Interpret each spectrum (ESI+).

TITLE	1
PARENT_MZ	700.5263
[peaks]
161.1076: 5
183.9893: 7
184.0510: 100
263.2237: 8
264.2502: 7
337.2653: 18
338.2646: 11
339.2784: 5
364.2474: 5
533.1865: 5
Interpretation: Best ion formula, uncertain: C39H75NO7P+. Class: Glycerophospholipids. Confidence 0.59. Elutes at 318 s.
Peaks:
  364.2474 = C21H34NO4+

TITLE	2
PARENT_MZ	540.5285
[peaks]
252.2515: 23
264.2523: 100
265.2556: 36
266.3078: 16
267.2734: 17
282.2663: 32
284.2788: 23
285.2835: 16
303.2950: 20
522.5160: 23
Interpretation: Precursor loses H2O to 522.5160. No confident formula. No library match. Elutes at 388 s.

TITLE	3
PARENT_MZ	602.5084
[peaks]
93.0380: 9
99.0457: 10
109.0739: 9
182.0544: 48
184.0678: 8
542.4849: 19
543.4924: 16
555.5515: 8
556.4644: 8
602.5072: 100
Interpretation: Precursor loses C2H6O to 556.4644, C2H4O2 to 542.4849. No confident formula. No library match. Elutes at 421 s.

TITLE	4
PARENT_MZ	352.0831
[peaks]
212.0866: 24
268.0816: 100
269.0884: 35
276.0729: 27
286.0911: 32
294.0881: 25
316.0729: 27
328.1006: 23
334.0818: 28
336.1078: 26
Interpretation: No confident formula. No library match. Elutes at 302 s.

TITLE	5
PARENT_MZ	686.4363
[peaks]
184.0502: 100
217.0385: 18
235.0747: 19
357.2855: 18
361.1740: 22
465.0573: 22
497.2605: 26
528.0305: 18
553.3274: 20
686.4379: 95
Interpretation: No confident formula. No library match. Elutes at 412 s.

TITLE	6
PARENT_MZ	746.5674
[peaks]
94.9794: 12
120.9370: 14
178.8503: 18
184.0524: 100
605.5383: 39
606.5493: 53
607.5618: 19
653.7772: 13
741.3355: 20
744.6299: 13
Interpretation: Likely the lipid PE 36:1 (C41H80NO8P, [M+H]+). Confidence 0.75. Elutes at 292 s.

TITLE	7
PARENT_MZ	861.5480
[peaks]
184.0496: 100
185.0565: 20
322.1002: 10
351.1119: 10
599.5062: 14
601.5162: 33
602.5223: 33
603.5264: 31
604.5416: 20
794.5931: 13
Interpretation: Likely formula C45H81O13P ([M+H]+, ion C45H82O13P+). Class: Glycerophospholipids. Confidence 0.75. Elutes at 383 s.
Peaks:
  185.0565 = C5H14O5P+
  599.5062 = C39H67O4+
  601.5162 = C39H69O4+
  604.5416 = C39H72O4+•

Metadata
MS platform: maXis
Run type: pooled QC
Method: C18 reversed-phase, positive ESI, maXis qTOF
Dataset: Cross Sectional CF Sputum Samples
Tags: cystic fibrosis, sputum
